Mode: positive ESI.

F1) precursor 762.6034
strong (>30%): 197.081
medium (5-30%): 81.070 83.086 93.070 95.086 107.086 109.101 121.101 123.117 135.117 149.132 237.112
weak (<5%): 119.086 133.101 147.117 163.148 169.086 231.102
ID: Fragments: 197.081 C10H13O4+, 95.086 C7H11+, 81.070 C6H9+. Ion C49H80NO5+, likely [M+NH4]+ of C49H76O5; structure open. Class: Prenol lipids. Confidence 0.80. Retention 799 s.

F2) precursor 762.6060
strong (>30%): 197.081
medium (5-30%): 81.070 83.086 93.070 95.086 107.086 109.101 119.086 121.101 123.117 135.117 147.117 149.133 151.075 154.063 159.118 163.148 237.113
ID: Ion C49H80NO5+, likely [M+NH4]+ of C49H76O5; structure open. Class: Prenol lipids. Confidence 0.80. Retention 811 s.

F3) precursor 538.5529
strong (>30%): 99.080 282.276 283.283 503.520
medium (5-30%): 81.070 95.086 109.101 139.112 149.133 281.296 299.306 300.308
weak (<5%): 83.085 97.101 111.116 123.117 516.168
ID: Fragments with one fitting formula: 139.112 C9H15O+, 109.101 C8H13+, 99.080 C6H11O+, 95.086 C7H11+, 81.070 C6H9+. Retention 805 s.

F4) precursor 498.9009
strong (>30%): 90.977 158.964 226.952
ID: Reads as salt cluster ion (C7H3O10F6Na6+). Confidence 0.96. Retention 810 s.

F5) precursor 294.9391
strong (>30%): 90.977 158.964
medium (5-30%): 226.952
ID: Reads as inorganic or metal-containing ion. Confidence 0.80. Retention 813 s.

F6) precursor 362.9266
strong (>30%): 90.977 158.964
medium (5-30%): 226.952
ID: Reads as salt cluster ion (C5H5O10Na6+). Confidence 0.94. Retention 815 s.

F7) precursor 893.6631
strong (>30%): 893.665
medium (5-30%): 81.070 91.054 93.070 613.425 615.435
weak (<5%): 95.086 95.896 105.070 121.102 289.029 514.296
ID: Ion formula probably C57H90NaO6+. Retention 813 s.

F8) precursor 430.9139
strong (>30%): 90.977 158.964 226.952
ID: Reads as salt cluster ion (C6H6O12Na7+). Confidence 0.84. Retention 809 s.

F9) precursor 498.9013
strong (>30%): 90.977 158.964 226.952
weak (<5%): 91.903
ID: Reads as salt cluster ion (C7H3O10F6Na6+). Confidence 0.96. Retention 816 s.

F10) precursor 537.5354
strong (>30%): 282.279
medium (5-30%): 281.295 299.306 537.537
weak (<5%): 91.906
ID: Fragment formulas: 299.306 C18H39N2O+, 282.279 C18H36NO+, 281.295 C18H37N2+. Likely N-[2-(hexadecanoylamino)ethyl]hexadecanamide, CCCCCCCCCCCCCCCC(=O)NCCNC(=O)CCCCCCCCCCCCCCC or a close isomer (C34H68N2O2, [M+H]+). Class: Fatty Acyls. Confidence 0.73. Retention 799 s.
Structure candidates for C34H68N2O2 [M+H]+, most likely first: 0.73 N-[2-(hexadecanoylamino)ethyl]hexadecanamide, CCCCCCCCCCCCCCCC(=O)NCCNC(=O)CCCCCCCCCCCCCCC | 0.04 2-hexyl-N-[2-(2-hexyldecanoylamino)ethyl]decanamide, CCCCCCCCC(CCCCCC)C(=O)NCCNC(=O)C(CCCCCC)CCCCCCCC | 0.23 other

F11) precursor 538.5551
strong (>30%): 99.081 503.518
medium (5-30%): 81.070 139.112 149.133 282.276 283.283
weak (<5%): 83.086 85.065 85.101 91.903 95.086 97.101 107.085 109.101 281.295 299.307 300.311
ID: Mass differences fit H2O + NH3 to 503.518. Fragments with one fitting formula: 149.133 C11H17+, 139.112 C9H15O+, 99.081 C6H11O+, 81.070 C6H9+. Formula candidates: C35H72NO2+ 0.42. Retention 808 s.

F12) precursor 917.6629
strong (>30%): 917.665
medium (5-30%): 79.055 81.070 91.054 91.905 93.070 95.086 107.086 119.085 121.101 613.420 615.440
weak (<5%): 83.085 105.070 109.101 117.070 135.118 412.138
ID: Fragments with one fitting formula: 119.085 C9H11+, 93.070 C7H9+, 91.054 C7H7+, 81.070 C6H9+, 79.055 C6H7+. Possible markers: 91.054 (benzyl or tropylium). Retention 800 s.

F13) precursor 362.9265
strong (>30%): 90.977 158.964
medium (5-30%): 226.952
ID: Reads as inorganic or metal-containing ion. Confidence 0.80. Retention 804 s.

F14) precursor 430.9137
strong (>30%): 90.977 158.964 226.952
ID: Reads as salt cluster ion (C6H6O12Na7+). Confidence 0.84. Retention 820 s.

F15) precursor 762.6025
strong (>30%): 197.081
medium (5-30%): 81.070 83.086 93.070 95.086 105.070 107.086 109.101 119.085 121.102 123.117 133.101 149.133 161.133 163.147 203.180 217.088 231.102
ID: Fragment formulas: 197.081 C10H13O4+, 81.070 C6H9+. Ion C49H80NO5+, likely [M+NH4]+ of C49H76O5; structure open. Class: Prenol lipids. Confidence 0.80. Retention 811 s.

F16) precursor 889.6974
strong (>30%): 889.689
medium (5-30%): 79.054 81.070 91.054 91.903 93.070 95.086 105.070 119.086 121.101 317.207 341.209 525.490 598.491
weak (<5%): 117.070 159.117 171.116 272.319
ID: Fragments with one fitting formula: 105.070 C8H9+, 95.086 C7H11+, 93.070 C7H9+, 81.070 C6H9+, 79.054 C6H7+. Retention 810 s.

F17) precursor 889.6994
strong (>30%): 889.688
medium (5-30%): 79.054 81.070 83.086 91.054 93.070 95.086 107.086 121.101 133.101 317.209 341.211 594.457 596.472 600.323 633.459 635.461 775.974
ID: Fragments with one fitting formula: 95.086 C7H11+, 93.070 C7H9+, 91.054 C7H7+, 83.086 C6H11+, 81.070 C6H9+. Possible markers: 91.054 (benzyl or tropylium). Retention 821 s.

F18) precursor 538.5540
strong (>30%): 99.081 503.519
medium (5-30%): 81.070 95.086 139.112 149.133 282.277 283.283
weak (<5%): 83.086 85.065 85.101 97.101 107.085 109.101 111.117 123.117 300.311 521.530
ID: Formula candidates: C35H72NO2+ 0.54. Under C35H72NO2+: peaks explained: 503.519 C35H67O+, 139.112 C9H15O+, 99.081 C6H11O+, 81.070 C6H9+. Retention 817 s.

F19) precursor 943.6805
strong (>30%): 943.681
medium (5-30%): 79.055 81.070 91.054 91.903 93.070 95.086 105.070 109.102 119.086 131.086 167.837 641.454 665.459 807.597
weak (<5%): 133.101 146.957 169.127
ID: Ion formula probably C61H92NaO6+. Retention 811 s.

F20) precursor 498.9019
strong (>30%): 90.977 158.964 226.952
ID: Reads as salt cluster ion (C7H3O10F6Na6+). Confidence 0.96. Retention 804 s.

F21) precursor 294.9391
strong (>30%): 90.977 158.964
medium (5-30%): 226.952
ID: Reads as inorganic or metal-containing ion. Confidence 0.80. Retention 807 s.

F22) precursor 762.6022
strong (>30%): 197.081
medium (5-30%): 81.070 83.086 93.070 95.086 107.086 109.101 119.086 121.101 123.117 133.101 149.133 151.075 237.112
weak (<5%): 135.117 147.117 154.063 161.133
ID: Fragment formulas: 197.081 C10H13O4+, 109.101 C8H13+, 107.086 C8H11+, 95.086 C7H11+, 83.086 C6H11+, 81.070 C6H9+. Ion C49H80NO5+, likely [M+NH4]+ of C49H76O5; structure open. Confidence 0.81. Retention 804 s.

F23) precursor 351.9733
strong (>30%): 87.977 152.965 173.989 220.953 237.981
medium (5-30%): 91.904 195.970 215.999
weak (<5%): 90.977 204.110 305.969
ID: Reads as inorganic or metal-containing ion. Confidence 0.80. Retention 813 s.

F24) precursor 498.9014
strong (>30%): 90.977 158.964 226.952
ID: Reads as salt cluster ion (C7H3O10F6Na6+). Confidence 0.96. Retention 821 s.

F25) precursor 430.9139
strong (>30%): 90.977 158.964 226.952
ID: Reads as salt cluster ion (C6H6O12Na7+). Confidence 0.84. Retention 814 s.

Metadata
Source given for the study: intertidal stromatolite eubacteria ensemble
MS platform: Q Exactive
Preparation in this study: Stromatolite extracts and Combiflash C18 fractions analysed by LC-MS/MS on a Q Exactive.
This injection: setting: intertidal pool
Title: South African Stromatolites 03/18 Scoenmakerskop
